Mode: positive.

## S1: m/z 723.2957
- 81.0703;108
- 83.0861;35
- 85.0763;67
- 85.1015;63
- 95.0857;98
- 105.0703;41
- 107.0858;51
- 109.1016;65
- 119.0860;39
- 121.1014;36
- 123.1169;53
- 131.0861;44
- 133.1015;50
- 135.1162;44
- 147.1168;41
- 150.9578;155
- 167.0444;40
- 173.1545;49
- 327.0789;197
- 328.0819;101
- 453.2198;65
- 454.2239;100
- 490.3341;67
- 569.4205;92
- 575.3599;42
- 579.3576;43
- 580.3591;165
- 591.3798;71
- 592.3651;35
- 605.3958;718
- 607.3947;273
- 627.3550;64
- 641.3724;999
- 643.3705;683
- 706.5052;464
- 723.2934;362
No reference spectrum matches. No formula scored well. Fragments with one fitting formula: 123.1169 C9H15+, 109.1016 C8H13+, 107.0858 C8H11+, 95.0857 C7H11+, 85.1015 C6H13+, 85.0763 C4H9N2+, 81.0703 C6H9+. RT 675 s.

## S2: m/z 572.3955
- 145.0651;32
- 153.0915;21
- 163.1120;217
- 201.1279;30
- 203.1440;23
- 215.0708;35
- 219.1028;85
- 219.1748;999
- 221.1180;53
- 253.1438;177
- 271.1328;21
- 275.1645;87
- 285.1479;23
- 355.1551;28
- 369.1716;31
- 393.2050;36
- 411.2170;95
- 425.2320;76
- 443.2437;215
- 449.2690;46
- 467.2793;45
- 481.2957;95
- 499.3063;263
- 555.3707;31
Likely formula C34H50O6 ([M+NH4]+, ion C34H54NO6+). Class: Benzene and substituted derivatives. RT 678 s.
Peaks:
- 499.3063 C30H43O6+
- 443.2437 C26H35O6+
- 275.1645 C17H23O3+
- 253.1438 C14H21O4+
- 221.1180 C13H17O3+
- 219.1748 C15H23O+
- 219.1028 C13H15O3+
- 163.1120 C11H15O+

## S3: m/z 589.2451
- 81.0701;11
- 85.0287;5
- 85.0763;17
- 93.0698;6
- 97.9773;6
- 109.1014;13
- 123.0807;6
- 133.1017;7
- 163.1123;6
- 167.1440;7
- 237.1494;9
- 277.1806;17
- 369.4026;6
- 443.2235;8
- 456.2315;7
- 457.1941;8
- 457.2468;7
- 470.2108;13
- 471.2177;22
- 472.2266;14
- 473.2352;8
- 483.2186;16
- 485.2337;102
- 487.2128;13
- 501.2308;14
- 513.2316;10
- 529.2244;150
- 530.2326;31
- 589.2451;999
Tentative composition C35H33N4O5+. RT 680 s.
Possible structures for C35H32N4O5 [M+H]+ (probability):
- C=CC1=C(C)c2cc3[nH]c(c(C=CC(=O)O)c3C)c3c4nc(cc5[nH]c(cc1n2)c(C)c5CC)C(C)=C4C(=O)C3C(=O)OC (0.27)
- other (0.73)
Peaks:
- 589.2451 C35H33N4O5+ precursor
- 529.2244 C33H29N4O3+
- 487.2128 C31H27N4O2+
- 473.2352 C31H29N4O+
- 237.1494 C14H21O3+
- 167.1440 C11H19O+
- 133.1017 C10H13+
- 123.0807 C8H11O+
- 109.1014 C8H13+
- 85.0763 C4H9N2+
- 81.0701 C6H9+

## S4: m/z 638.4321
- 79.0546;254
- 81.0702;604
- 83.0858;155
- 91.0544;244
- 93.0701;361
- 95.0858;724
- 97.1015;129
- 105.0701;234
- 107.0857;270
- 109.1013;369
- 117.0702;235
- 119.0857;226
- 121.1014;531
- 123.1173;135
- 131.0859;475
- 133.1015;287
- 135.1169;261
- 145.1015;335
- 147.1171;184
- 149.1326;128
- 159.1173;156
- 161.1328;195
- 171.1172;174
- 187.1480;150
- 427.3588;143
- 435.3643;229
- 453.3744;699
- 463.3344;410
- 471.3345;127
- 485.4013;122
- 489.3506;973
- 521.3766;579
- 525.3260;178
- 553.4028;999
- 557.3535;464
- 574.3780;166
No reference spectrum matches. No formula scored well. Fragments with one fitting formula: 171.1172 C13H15+, 161.1328 C12H17+, 159.1173 C12H15+, 149.1326 C11H17+, 147.1171 C11H15+, 145.1015 C11H13+, 135.1169 C10H15+, 133.1015 C10H13+, 131.0859 C10H11+, 123.1173 C9H15+, 121.1014 C9H13+, 119.0857 C9H11+, 117.0702 C9H9+, 109.1013 C8H13+, 107.0857 C8H11+, 105.0701 C8H9+, 97.1015 C7H13+, 95.0858 C7H11+, 93.0701 C7H9+, 91.0544 C7H7+, 83.0858 C6H11+, 81.0702 C6H9+, 79.0546 C6H7+. RT 689 s.

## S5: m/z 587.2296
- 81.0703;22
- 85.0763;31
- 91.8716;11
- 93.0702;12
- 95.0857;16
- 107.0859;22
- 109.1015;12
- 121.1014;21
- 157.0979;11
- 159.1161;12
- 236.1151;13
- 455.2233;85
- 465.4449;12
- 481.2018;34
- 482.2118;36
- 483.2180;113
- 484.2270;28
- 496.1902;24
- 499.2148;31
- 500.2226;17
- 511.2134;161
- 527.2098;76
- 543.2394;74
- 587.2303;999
Likely formula C35H30N4O5 ([M+H]+, ion C35H31N4O5+). Class: Tetrapyrroles and derivatives. RT 690 s.
Possible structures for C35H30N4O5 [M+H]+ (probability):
- C=CC1=C(C)c2cc3[nH]c(c(C=CC(=O)O)c3C)c3c4nc(cc5[nH]c(cc1n2)c(C)c5C=C)C(C)=C4C(=O)C3C(=O)OC (0.44)
- other (0.56)
Peaks:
- 587.2303 C35H31N4O5+ precursor
- 543.2394 C34H31N4O3+
- 511.2134 C33H27N4O2+
- 500.2226 C34H30NO3+
- 484.2270 C34H30NO2+
- 482.2118 C34H28NO2+
- 159.1161 C12H15+
- 157.0979 C7H13N2O2+
- 121.1014 C9H13+
- 109.1015 C8H13+
- 107.0859 C8H11+
- 95.0857 C7H11+
- 93.0702 C7H9+
- 85.0763 C4H9N2+
- 81.0703 C6H9+

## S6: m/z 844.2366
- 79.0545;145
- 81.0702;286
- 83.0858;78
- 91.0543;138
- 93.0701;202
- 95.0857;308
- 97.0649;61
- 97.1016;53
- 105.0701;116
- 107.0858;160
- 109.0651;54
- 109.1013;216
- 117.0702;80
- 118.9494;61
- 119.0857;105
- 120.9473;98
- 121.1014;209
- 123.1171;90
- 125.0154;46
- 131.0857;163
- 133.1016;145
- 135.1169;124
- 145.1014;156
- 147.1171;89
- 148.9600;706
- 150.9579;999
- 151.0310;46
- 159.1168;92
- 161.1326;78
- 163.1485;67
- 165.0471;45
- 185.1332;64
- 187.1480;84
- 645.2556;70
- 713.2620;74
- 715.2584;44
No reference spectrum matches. No formula scored well. Fragments with one fitting formula: 163.1485 C12H19+, 161.1326 C12H17+, 159.1168 C12H15+, 147.1171 C11H15+, 145.1014 C11H13+, 135.1169 C10H15+, 133.1016 C10H13+, 131.0857 C10H11+, 123.1171 C9H15+, 121.1014 C9H13+, 119.0857 C9H11+, 117.0702 C9H9+, 109.1013 C8H13+, 109.0651 C7H9O+, 107.0858 C8H11+, 105.0701 C8H9+, 97.1016 C7H13+, 97.0649 C6H9O+, 95.0857 C7H11+, 93.0701 C7H9+, 91.0543 C7H7+, 83.0858 C6H11+, 81.0702 C6H9+, 79.0545 C6H7+. RT 691 s.

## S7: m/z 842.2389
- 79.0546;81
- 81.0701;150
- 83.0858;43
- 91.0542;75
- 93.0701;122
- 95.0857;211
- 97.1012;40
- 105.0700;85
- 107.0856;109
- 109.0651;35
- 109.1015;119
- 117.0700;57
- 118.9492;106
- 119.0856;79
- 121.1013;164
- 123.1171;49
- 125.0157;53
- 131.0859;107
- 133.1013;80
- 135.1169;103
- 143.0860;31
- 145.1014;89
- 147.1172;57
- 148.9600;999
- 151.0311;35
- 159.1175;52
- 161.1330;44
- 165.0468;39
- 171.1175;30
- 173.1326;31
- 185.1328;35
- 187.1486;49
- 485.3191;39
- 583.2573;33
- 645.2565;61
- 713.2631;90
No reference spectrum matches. No formula scored well. Fragments with one fitting formula: 159.1175 C12H15+, 147.1172 C11H15+, 145.1014 C11H13+, 135.1169 C10H15+, 133.1013 C10H13+, 131.0859 C10H11+, 121.1013 C9H13+, 119.0856 C9H11+, 117.0700 C9H9+, 109.1015 C8H13+, 107.0856 C8H11+, 105.0700 C8H9+, 95.0857 C7H11+, 93.0701 C7H9+, 91.0542 C7H7+, 81.0701 C6H9+, 79.0546 C6H7+. RT 691 s.

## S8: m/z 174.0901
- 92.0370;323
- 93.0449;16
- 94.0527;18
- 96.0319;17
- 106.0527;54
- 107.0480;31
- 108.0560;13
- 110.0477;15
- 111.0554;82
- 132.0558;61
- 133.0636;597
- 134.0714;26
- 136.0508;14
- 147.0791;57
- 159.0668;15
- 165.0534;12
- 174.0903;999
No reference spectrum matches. No formula scored well. Fragments with one fitting formula: 132.0558 C7H6N3+. RT 693 s.

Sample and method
Source given for the study: environmental samples
Instrument: Q Exactive
Material: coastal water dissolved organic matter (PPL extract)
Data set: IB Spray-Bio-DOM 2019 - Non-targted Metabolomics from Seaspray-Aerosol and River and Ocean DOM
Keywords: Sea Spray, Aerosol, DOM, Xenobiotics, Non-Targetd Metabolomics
